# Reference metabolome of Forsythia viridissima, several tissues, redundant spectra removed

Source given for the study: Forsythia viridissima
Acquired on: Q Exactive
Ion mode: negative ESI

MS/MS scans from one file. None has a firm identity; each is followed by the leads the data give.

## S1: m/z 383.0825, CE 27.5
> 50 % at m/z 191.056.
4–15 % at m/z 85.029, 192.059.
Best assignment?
Tentative composition C13H19O13-.
Assigned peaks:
85.029 C4H5O2-
191.056 C7H11O6-

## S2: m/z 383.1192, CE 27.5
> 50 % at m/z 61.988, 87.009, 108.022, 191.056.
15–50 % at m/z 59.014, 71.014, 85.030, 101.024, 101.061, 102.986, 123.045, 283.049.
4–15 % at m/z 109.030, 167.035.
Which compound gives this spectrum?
Tentative composition C14H23O12-.
Assigned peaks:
59.014 C2H3O2-
71.014 C3H3O2-
85.030 C4H5O2-
87.009 C3H3O3-
101.024 C4H5O3-
101.061 C5H9O2-
108.022 C6H4O2-•
109.030 C6H5O2-
123.045 C7H7O2-
167.035 C8H7O4-
191.056 C7H11O6-

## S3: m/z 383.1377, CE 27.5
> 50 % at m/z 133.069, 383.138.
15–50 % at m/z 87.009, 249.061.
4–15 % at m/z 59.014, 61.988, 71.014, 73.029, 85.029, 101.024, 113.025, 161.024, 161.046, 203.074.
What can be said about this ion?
Fragments with one fitting formula: 113.025 C5H5O3-, 101.024 C4H5O3-, 87.009 C3H3O3-, 85.029 C4H5O2-, 71.014 C3H3O2-, 59.014 C2H3O2-. No formula scored well. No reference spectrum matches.

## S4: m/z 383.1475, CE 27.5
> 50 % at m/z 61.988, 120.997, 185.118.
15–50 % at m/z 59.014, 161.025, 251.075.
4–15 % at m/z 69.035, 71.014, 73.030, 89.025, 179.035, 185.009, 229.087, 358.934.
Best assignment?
Fragments with one fitting formula: 89.025 C3H5O3-, 73.030 C3H5O2-, 71.014 C3H3O2-, 69.035 C4H5O-, 59.014 C2H3O2-. No formula scored well. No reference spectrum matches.

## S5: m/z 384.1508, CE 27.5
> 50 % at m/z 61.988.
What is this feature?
Ranked ion formulas (unconfirmed): C14H26NO11-, score 0.88. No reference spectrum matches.

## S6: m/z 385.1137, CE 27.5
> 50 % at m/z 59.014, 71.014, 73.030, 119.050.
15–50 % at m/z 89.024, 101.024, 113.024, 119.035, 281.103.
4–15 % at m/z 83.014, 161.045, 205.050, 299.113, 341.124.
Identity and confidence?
Tentatively O=C(O)CC(=O)OCC1OC(OCCc2ccc(O)cc2)C(O)C(O)C1O or a related isomer (C17H22O10, [M-H]-).
Candidates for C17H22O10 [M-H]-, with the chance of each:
O=C(O)CC(=O)OCC1OC(OCCc2ccc(O)cc2)C(O)C(O)C1O (0.53)
something else (0.47)
Assigned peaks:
59.014 C2H3O2-
71.014 C3H3O2-
73.030 C3H5O2-
83.014 C4H3O2-
89.024 C3H5O3-
101.024 C4H5O3-
113.024 C5H5O3-
119.035 C4H7O4-
119.050 C8H7O-
161.045 C6H9O5-

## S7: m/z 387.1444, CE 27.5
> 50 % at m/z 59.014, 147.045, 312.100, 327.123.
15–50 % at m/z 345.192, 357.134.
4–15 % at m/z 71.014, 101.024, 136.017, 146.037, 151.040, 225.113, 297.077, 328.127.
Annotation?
Precursor loses CH2O to 357.134, C2H4O2 to 327.123. Fragments with one fitting formula: 101.024 C4H5O3-, 71.014 C3H3O2-, 59.014 C2H3O2-. No formula scored well. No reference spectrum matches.

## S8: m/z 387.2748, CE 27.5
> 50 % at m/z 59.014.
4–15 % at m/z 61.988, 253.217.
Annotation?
Tentative composition C21H39O6-.
Assigned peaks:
59.014 C2H3O2-
253.217 C16H29O2-
